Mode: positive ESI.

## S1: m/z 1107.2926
139.040 / 20.8 (C7H7O3+)
147.044 / 28.4 (C9H7O2+)
163.039 / 100.0 (C9H7O3+)
165.055 / 16.1 (C9H9O3+)
247.061 / 22.2 (C13H11O5+)
259.061 / 27.9 (C14H11O5+)
273.076 / 53.8 (C15H13O5+)
283.062 / 19.3 (C16H11O5+)
301.071 / 52.6 (C16H13O6+)
375.087 / 56.7 (C22H15O6+)
393.096 / 43.6 (C22H17O7+)
403.083 / 23.0 (C23H15O7+)
409.093 / 24.2 (C22H17O8+)
435.107 / 16.9 (C24H19O8+)
What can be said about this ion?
Tentative composition C60H51O21+. Estimated probability 0.56. RT = 269 s.
Candidates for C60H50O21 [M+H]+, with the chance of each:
Oc1ccc2c(c1)OC(c1ccc(O)c(O)c1)C(O)C2c1cc2c(cc1O)OC(c1ccc(O)c(O)c1)C(O)C2c1c(O)c(C2c3ccc(O)cc3OC(c3ccc(O)c(O)c3)C2O)c(O)c2c1OC(c1ccc(O)c(O)c1)C(O)C2, p=0.09
Oc1ccc2c(c1)OC(c1ccc(O)c(O)c1)C(O)C2c1cc2c(cc1O)OC(c1ccc(O)c(O)c1)C(O)C2c1c(O)c2c(c(C3c4ccc(O)cc4OC(c4ccc(O)c(O)c4)C3O)c1O)OC(c1ccc(O)c(O)c1)C(O)C2, p=0.05
something else, p=0.86

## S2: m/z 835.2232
139.039 / 20.8 (C7H7O3+)
147.044 / 52.7 (C9H7O2+)
148.048 / 18.8
163.039 / 100.0 (C9H7O3+)
164.042 / 34.2
165.055 / 29.8 (C9H9O3+)
247.060 / 15.8 (C13H11O5+)
259.061 / 21.3 (C14H11O5+)
273.076 / 61.8 (C15H13O5+)
274.079 / 39.6
275.081 / 18.6
301.071 / 34.8 (C16H13O6+)
302.074 / 19.1
404.086 / 24.4
Which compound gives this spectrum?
Tentative composition C45H39O16+. Estimated probability 0.54. RT = 266 s.
Candidates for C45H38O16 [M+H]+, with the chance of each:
Oc1ccc(C2c3c(c4c(c5c3OC(c3ccc(O)c(O)c3)C(O)C5c3ccc(O)cc3O)OC(c3ccc(O)c(O)c3)C(O)C4)OC(c3ccc(O)c(O)c3)C2O)c(O)c1, p=0.16
Oc1ccc(C2c3c(O)c(C4c5ccc(O)cc5OC(c5ccc(O)c(O)c5)C4O)c4c(c3OC(c3ccc(O)c(O)c3)C2O)CC(O)C(c2ccc(O)c(O)c2)O4)c(O)c1, p=0.11
Oc1ccc2c(c1)OC(c1ccc(O)c(O)c1)C(O)C2c1cc2c(cc1O)OC(c1ccc(O)c(O)c1)C(O)C2c1cc2c(cc1O)OC(c1ccc(O)c(O)c1)C(O)C2O, p=0.06
something else, p=0.67

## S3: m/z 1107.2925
139.039 / 21.0 (C7H7O3+)
147.044 / 21.7 (C9H7O2+)
163.039 / 100.0 (C9H7O3+)
165.054 / 21.9 (C9H9O3+)
247.060 / 23.1 (C13H11O5+)
259.060 / 26.8 (C14H11O5+)
273.076 / 52.6 (C15H13O5+)
283.060 / 16.2 (C16H11O5+)
301.071 / 69.5 (C16H13O6+)
375.086 / 56.3 (C22H15O6+)
393.096 / 48.7 (C22H17O7+)
403.081 / 25.4 (C23H15O7+)
409.092 / 16.4 (C22H17O8+)
435.107 / 19.5 (C24H19O8+)
Best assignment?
Tentative composition C60H51O21+. Estimated probability 0.56. RT = 267 s.
Candidates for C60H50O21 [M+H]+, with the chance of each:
Oc1ccc2c(c1)OC(c1ccc(O)c(O)c1)C(O)C2c1cc2c(cc1O)OC(c1ccc(O)c(O)c1)C(O)C2c1c(O)c(C2c3ccc(O)cc3OC(c3ccc(O)c(O)c3)C2O)c(O)c2c1OC(c1ccc(O)c(O)c1)C(O)C2, p=0.09
Oc1ccc2c(c1)OC(c1ccc(O)c(O)c1)C(O)C2c1cc2c(cc1O)OC(c1ccc(O)c(O)c1)C(O)C2c1c(O)c2c(c(C3c4ccc(O)cc4OC(c4ccc(O)c(O)c4)C3O)c1O)OC(c1ccc(O)c(O)c1)C(O)C2, p=0.05
something else, p=0.86

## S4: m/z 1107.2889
139.040 / 18.9 (C7H7O3+)
147.044 / 31.4 (C9H7O2+)
163.039 / 100.0 (C9H7O3+)
165.056 / 18.5 (C9H9O3+)
247.061 / 25.3 (C13H11O5+)
259.060 / 31.5 (C14H11O5+)
273.075 / 44.2 (C15H13O5+)
301.072 / 72.7 (C16H13O6+)
375.088 / 72.2 (C22H15O6+)
393.097 / 55.4 (C22H17O7+)
403.081 / 22.1 (C23H15O7+)
409.092 / 23.3 (C22H17O8+)
435.106 / 17.5
563.154 / 16.7
What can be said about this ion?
Tentative composition C60H51O21+. Estimated probability 0.56. RT = 266 s.
Candidates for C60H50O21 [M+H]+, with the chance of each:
Oc1ccc2c(c1)OC(c1ccc(O)c(O)c1)C(O)C2c1cc2c(cc1O)OC(c1ccc(O)c(O)c1)C(O)C2c1c(O)c(C2c3ccc(O)cc3OC(c3ccc(O)c(O)c3)C2O)c(O)c2c1OC(c1ccc(O)c(O)c1)C(O)C2, p=0.09
Oc1ccc2c(c1)OC(c1ccc(O)c(O)c1)C(O)C2c1cc2c(cc1O)OC(c1ccc(O)c(O)c1)C(O)C2c1c(O)c2c(c(C3c4ccc(O)cc4OC(c4ccc(O)c(O)c4)C3O)c1O)OC(c1ccc(O)c(O)c1)C(O)C2, p=0.05
something else, p=0.86

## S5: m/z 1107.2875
139.039 / 31.0 (C7H7O3+)
147.044 / 27.2 (C9H7O2+)
163.039 / 100.0 (C9H7O3+)
165.055 / 17.3 (C9H9O3+)
247.061 / 28.4 (C13H11O5+)
255.065 / 17.1 (C15H11O4+)
259.061 / 30.4 (C14H11O5+)
273.076 / 66.1 (C15H13O5+)
283.060 / 24.4 (C16H11O5+)
301.071 / 66.3 (C16H13O6+)
375.087 / 66.9 (C22H15O6+)
393.097 / 56.2 (C22H17O7+)
403.081 / 29.3 (C23H15O7+)
409.092 / 24.3 (C22H17O8+)
Identity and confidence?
Tentative composition C60H51O21+. Estimated probability 0.56. RT = 268 s.
Candidates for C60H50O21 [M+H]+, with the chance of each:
Oc1ccc2c(c1)OC(c1ccc(O)c(O)c1)C(O)C2c1cc2c(cc1O)OC(c1ccc(O)c(O)c1)C(O)C2c1c(O)c(C2c3ccc(O)cc3OC(c3ccc(O)c(O)c3)C2O)c(O)c2c1OC(c1ccc(O)c(O)c1)C(O)C2, p=0.09
Oc1ccc2c(c1)OC(c1ccc(O)c(O)c1)C(O)C2c1cc2c(cc1O)OC(c1ccc(O)c(O)c1)C(O)C2c1c(O)c2c(c(C3c4ccc(O)cc4OC(c4ccc(O)c(O)c4)C3O)c1O)OC(c1ccc(O)c(O)c1)C(O)C2, p=0.05
something else, p=0.86

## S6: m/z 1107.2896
123.044 / 15.1 (C7H7O2+)
139.039 / 25.1 (C7H7O3+)
147.044 / 24.1 (C9H7O2+)
163.039 / 100.0 (C9H7O3+)
165.055 / 19.7 (C9H9O3+)
247.060 / 23.7 (C13H11O5+)
259.061 / 33.0 (C14H11O5+)
273.075 / 60.3
283.060 / 24.6 (C16H11O5+)
301.071 / 70.4 (C16H13O6+)
375.087 / 82.4 (C22H15O6+)
393.096 / 50.5 (C22H17O7+)
403.081 / 24.2 (C23H15O7+)
409.093 / 20.5 (C22H17O8+)
Identity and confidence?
Tentative composition C60H51O21+. Estimated probability 0.56. RT = 268 s.
Candidates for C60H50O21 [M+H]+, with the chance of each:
Oc1ccc2c(c1)OC(c1ccc(O)c(O)c1)C(O)C2c1cc2c(cc1O)OC(c1ccc(O)c(O)c1)C(O)C2c1c(O)c(C2c3ccc(O)cc3OC(c3ccc(O)c(O)c3)C2O)c(O)c2c1OC(c1ccc(O)c(O)c1)C(O)C2, p=0.09
Oc1ccc2c(c1)OC(c1ccc(O)c(O)c1)C(O)C2c1cc2c(cc1O)OC(c1ccc(O)c(O)c1)C(O)C2c1c(O)c2c(c(C3c4ccc(O)cc4OC(c4ccc(O)c(O)c4)C3O)c1O)OC(c1ccc(O)c(O)c1)C(O)C2, p=0.05
something else, p=0.86

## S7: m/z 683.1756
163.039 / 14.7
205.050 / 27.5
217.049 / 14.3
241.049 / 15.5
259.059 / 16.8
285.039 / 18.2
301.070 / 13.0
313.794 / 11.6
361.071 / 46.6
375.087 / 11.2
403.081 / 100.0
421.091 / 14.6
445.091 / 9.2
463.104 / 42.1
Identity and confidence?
Ranked ion formulas (unconfirmed): C37H31O13+ 0.27. RT = 264 s

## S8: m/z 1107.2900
139.039 / 18.8 (C7H7O3+)
147.044 / 29.5 (C9H7O2+)
163.039 / 100.0 (C9H7O3+)
165.055 / 19.0 (C9H9O3+)
247.061 / 27.1 (C13H11O5+)
259.061 / 28.4 (C14H11O5+)
273.076 / 65.9 (C15H13O5+)
283.060 / 26.6 (C16H11O5+)
301.071 / 55.6 (C16H13O6+)
375.087 / 57.4 (C22H15O6+)
393.097 / 41.5 (C22H17O7+)
403.082 / 24.0 (C23H15O7+)
409.093 / 16.9 (C22H17O8+)
435.107 / 18.5 (C24H19O8+)
Best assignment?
Tentative composition C60H51O21+. Estimated probability 0.56. RT = 270 s.
Candidates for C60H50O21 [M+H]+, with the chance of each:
Oc1ccc2c(c1)OC(c1ccc(O)c(O)c1)C(O)C2c1cc2c(cc1O)OC(c1ccc(O)c(O)c1)C(O)C2c1c(O)c(C2c3ccc(O)cc3OC(c3ccc(O)c(O)c3)C2O)c(O)c2c1OC(c1ccc(O)c(O)c1)C(O)C2, p=0.09
Oc1ccc2c(c1)OC(c1ccc(O)c(O)c1)C(O)C2c1cc2c(cc1O)OC(c1ccc(O)c(O)c1)C(O)C2c1c(O)c2c(c(C3c4ccc(O)cc4OC(c4ccc(O)c(O)c4)C3O)c1O)OC(c1ccc(O)c(O)c1)C(O)C2, p=0.05
something else, p=0.86

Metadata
Sample origin: Psychotria insularum
Acquired on: Q Exactive
Preparation in this study: Samples incubated with metal mix (500 uM or 1 mM iron) and analysed by LC-MS/MS on a Q Exactive.
Sample: dose: 1 mM; material: leaf extract; treatment: metal mix with iron, 1 mM
Dataset: 10142020 Fe binding compounds
